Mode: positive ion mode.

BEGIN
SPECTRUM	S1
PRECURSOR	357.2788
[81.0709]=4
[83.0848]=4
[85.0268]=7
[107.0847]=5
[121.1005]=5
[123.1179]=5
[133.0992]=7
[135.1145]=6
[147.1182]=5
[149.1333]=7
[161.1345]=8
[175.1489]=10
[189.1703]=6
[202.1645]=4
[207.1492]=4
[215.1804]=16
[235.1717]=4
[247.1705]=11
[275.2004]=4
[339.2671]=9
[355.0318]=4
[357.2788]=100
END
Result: Fragments: 247.1705 C16H23O2+, 215.1804 C16H23+. Ion formula C24H37O2+; adduct and structure open. RT 4.9 min.

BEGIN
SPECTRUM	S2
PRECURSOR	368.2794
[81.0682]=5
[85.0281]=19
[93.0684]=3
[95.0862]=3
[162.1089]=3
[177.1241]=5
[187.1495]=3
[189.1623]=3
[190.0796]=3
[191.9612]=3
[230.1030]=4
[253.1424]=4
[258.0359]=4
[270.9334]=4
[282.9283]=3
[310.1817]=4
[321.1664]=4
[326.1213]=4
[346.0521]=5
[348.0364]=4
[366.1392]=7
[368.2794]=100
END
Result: Fragments: 253.1424 C14H21O4+, 95.0862 C7H11+, 85.0281 C4H5O2+. Tentative composition C21H38NO4+. RT 4.9 min.

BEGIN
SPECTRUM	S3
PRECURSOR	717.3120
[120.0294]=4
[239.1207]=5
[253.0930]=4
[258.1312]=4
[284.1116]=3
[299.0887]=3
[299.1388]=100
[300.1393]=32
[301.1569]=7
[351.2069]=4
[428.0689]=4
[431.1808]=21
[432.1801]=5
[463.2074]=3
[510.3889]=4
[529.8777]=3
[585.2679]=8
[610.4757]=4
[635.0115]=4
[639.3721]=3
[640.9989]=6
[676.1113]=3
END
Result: Tentative composition C38H45N4O10+. A better scan would help confirm this. RT 5.0 min.
Candidates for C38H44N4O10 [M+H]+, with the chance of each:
  C=CC1=C(C)C(=Cc2[nH]c(Cc3[nH]c(C=C4NC(=O)C(C)=C4C=C)c(C)c3CCC(=O)O)c(CCC(=O)OC3OCC(O)C(O)C3O)c2C)NC1=O: 0.25
  not listed: 0.75

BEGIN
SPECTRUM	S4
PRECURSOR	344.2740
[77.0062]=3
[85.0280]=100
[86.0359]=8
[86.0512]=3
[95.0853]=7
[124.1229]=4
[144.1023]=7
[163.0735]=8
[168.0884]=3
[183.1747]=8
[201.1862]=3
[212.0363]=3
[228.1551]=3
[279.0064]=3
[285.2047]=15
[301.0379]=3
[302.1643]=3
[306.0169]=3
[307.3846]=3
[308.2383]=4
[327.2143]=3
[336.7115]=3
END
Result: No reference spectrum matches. Formula: undetermined. Low-mass fragments fit 144.1023 C7H14NO2+, 95.0853 C7H11+, 85.0280 C4H5O2+. RT 5.1 min.

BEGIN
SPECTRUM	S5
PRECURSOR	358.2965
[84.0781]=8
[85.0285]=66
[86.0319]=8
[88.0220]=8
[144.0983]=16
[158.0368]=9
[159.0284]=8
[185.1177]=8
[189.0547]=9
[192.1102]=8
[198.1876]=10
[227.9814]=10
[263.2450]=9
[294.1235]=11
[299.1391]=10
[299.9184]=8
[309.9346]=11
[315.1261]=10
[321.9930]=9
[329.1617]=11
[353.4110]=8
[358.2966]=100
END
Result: Tentative composition C20H40NO4+. A better scan would help confirm this. RT 5.1 min.

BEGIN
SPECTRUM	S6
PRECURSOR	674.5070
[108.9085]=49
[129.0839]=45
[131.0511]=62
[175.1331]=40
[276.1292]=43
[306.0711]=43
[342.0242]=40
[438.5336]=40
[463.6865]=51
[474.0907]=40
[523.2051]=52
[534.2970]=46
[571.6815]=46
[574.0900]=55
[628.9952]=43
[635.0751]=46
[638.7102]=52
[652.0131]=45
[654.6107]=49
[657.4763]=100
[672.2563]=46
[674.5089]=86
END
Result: Tentative composition C33H72NO12+. A better scan would help confirm this. Some main peaks are unassigned, so the spectrum may be mixed. RT 5.1 min.

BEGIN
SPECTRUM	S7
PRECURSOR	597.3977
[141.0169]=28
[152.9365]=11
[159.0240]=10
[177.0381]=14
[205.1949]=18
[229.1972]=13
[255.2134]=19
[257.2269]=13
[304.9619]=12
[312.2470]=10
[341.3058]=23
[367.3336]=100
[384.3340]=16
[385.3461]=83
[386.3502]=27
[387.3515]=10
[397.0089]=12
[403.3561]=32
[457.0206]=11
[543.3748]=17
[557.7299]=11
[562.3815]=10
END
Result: Ion formula C33H57O9+; adduct and structure open. A better scan would help confirm this. RT 5.3 min.

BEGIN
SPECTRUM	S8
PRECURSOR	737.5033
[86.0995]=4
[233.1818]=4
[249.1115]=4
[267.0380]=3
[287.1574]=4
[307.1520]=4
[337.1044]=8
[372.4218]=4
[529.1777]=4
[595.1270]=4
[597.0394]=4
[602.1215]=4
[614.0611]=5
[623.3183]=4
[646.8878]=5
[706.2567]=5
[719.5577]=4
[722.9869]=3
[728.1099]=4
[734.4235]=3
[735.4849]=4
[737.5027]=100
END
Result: Tentative composition C36H74NaO13+. This ion alone may not settle the call. RT 5.4 min.

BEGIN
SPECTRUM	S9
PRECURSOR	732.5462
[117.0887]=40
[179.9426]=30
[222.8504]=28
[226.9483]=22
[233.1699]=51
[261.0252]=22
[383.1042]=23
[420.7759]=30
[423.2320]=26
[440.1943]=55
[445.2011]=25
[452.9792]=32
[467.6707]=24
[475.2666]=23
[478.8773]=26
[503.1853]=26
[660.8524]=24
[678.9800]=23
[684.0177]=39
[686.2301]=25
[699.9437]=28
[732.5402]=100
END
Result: Tentative composition C36H78NO13+. A better scan would help confirm this. Some main peaks are unassigned, so the spectrum may be mixed. RT 5.4 min.

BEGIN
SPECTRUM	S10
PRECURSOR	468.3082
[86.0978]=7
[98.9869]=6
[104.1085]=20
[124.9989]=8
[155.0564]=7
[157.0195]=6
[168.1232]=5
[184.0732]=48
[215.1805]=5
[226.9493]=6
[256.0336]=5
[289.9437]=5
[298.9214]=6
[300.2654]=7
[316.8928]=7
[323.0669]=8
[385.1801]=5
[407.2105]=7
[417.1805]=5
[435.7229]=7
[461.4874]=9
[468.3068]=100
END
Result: Fragments: 215.1805 C16H23+, 184.0732 C5H15NO4P+, 124.9989 C2H6O4P+. Tentative composition C22H47NO7P+. RT 5.4 min.

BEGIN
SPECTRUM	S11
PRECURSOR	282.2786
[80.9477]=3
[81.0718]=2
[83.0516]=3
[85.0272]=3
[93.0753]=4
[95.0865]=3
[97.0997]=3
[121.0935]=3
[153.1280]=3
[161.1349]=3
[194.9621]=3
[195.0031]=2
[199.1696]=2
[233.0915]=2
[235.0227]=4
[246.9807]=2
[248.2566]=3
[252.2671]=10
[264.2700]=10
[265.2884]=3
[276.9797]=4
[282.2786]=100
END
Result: Peaks explained: 264.2700 C18H34N+, 252.2671 C17H34N+, 153.1280 C10H17O+. Ion formula C18H36NO+; adduct and structure open. RT 5.4 min.

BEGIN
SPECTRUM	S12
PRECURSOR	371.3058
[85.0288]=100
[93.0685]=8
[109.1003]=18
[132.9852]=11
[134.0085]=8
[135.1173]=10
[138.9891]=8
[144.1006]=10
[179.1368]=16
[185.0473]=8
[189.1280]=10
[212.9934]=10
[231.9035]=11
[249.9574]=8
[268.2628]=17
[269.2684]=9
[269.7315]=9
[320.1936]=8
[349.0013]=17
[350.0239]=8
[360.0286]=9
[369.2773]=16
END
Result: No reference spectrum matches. Formula: undetermined. Low-mass fragments fit 135.1173 C10H15+, 85.0288 C4H5O2+. RT 5.4 min.

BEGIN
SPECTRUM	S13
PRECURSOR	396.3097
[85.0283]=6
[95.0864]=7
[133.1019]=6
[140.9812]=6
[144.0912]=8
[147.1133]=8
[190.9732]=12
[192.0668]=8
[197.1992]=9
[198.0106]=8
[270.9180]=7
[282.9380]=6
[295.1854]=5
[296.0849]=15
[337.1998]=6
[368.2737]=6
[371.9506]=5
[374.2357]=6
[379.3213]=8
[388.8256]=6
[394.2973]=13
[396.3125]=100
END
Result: Tentative composition C23H42NO4+. A better scan would help confirm this. RT 5.5 min.

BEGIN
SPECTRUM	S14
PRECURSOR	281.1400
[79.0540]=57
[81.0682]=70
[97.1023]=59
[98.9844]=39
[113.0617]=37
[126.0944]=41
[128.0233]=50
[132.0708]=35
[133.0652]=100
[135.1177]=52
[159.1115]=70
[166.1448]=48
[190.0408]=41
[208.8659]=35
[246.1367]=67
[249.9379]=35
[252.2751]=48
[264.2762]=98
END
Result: Tentative composition C15H21O5+. A better scan would help confirm this. Some main peaks are unassigned, so the spectrum may be mixed. RT 5.5 min.

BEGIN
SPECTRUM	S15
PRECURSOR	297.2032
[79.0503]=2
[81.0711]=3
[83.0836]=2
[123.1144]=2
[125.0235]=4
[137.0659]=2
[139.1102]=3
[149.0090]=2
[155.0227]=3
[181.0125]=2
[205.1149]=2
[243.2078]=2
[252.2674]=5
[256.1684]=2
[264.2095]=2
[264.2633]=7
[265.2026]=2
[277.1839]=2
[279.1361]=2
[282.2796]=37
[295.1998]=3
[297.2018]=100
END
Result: Ion formula C15H30NaO4+; adduct and structure open. This ion alone may not settle the call. RT 5.6 min.

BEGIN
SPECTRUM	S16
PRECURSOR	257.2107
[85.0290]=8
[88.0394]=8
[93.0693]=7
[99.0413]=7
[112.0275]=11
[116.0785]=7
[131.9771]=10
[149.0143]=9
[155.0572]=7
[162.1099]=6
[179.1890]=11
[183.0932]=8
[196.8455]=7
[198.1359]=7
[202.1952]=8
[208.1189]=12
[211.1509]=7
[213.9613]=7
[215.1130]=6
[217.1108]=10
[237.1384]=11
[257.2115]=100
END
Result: Tentative composition C15H29O3+. A better scan would help confirm this. RT 5.6 min.

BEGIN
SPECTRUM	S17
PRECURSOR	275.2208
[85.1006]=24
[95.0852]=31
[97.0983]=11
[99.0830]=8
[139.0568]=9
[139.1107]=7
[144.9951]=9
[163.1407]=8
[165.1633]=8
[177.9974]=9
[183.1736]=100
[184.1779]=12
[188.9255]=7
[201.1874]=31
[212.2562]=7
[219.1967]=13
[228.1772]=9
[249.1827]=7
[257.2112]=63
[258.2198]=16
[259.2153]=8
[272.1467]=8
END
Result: Assigned ions: 257.2112 C15H29O3+, 183.1736 C12H23O+, 95.0852 C7H11+. Probably MG 12:0, C15H30O4, as [M+H]+. RT 5.6 min.

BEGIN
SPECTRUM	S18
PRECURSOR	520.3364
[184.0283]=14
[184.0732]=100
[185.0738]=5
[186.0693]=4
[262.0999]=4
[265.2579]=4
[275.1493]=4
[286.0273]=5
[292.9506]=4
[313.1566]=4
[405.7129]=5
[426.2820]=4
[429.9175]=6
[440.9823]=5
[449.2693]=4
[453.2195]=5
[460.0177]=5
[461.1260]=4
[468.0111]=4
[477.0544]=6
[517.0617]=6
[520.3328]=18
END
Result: Likely formula C26H50NO7P ([M+H]+, ion C26H51NO7P+). Likely class: Glycerophospholipids. A better scan would help confirm this. RT 5.7 min.

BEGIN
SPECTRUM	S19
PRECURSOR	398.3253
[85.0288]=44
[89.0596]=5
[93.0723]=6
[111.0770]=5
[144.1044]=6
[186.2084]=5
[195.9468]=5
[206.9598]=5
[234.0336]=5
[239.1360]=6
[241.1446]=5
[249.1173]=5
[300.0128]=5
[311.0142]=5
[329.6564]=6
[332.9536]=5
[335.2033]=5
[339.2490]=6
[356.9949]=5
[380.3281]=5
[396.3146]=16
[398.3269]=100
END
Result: Peaks explained: 241.1446 C13H21O4+, 85.0288 C4H5O2+. Tentative composition C23H44NO4+. RT 5.8 min.

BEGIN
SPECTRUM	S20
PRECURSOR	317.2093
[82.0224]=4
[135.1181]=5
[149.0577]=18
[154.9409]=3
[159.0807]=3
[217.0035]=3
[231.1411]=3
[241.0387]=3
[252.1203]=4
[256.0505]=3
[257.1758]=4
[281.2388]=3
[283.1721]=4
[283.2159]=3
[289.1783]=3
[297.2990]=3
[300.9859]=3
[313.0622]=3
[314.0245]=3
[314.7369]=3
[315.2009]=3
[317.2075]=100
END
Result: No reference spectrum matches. Formula: undetermined. Neutral losses: C2H4 to 289.1783. RT 5.9 min.

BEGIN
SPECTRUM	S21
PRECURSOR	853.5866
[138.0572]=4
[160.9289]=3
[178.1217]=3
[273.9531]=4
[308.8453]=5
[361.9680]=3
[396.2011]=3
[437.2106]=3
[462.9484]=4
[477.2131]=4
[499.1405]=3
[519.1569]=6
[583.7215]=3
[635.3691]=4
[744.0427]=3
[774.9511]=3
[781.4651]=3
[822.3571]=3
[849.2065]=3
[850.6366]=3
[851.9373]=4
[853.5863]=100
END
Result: Ion formula C42H86NaO15+; adduct and structure open. This ion alone may not settle the call. RT 5.9 min.

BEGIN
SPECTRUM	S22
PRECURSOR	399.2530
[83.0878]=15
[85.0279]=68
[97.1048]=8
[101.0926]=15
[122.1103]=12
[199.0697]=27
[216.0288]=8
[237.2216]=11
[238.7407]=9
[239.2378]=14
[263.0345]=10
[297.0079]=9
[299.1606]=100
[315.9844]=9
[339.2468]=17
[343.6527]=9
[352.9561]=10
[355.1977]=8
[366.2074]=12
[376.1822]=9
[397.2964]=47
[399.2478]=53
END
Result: [M+H]+ of C18H39O7P; probably Tri(butoxyethyl)phosphate, CCCCOCCOP(=O)(OCCOCCCC)OCCOCCCC or a near isomer. Likely class: Organic phosphoric acids and derivatives. A better scan would help confirm this. RT 5.9 min.
Candidates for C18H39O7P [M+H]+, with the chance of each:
  Tri(butoxyethyl)phosphate, CCCCOCCOP(=O)(OCCOCCCC)OCCOCCCC: 0.45
  tris[1-(2-methylpropoxy)ethyl] phosphate, CC(C)COC(C)OP(=O)(OC(C)OCC(C)C)OC(C)OCC(C)C: 0.10
  not listed: 0.45

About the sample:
Organism or sample type: Homo sapiens
Mass spectrometer: impact
Run details: extract: ethanol-water (9:1); clinical group: healthy; material: feces; time: day 6; method: C18 reverse phase, ESI positive, Maxis Impact HD
Dataset: Malawi Legume Study
Tags: Stool, metabolomics
